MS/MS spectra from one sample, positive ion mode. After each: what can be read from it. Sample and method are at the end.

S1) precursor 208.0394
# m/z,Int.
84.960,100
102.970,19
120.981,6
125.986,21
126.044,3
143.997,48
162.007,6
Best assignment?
Reads as calcium adduct ion (CaC7H10N3O2+). Confidence 0.80. RT = 17 s

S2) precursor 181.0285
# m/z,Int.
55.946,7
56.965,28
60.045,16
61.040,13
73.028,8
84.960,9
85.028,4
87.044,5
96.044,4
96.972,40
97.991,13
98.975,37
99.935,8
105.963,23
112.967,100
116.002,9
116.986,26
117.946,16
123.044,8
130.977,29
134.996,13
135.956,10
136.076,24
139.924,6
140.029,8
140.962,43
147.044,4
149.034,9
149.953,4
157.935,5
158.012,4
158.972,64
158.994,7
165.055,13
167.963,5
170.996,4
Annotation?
Precursor loses C5H8 to 112.967. By mass alone: 73.028 C3H5O2+, 60.045 C2H6NO+. RT = 18 s

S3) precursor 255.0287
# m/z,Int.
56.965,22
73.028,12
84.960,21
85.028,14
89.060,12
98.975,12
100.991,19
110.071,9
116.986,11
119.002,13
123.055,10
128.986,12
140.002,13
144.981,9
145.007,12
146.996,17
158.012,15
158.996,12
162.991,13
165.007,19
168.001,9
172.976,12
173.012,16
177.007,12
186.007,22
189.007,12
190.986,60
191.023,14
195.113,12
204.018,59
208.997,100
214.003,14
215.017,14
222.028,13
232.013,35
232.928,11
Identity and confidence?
Reads as calcium adduct ion (CaC8H11N2O5+). Confidence 0.62. RT = 18 s

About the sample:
Source given for the study: built environment
Mass spectrometer: Q Exactive
Preparation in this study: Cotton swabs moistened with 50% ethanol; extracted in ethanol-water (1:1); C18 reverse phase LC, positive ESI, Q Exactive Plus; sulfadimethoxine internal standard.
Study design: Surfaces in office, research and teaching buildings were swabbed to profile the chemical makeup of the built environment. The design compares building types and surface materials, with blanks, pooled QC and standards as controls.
Surface location: floor_addIfOfficeOrLab
Method: C18 positive ESI Q Exactive Plus
Material: metal surface swab
Setting: teaching building
Extract: 50% ethanol
Dataset: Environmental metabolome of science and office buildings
Keywords: built environment
Accession: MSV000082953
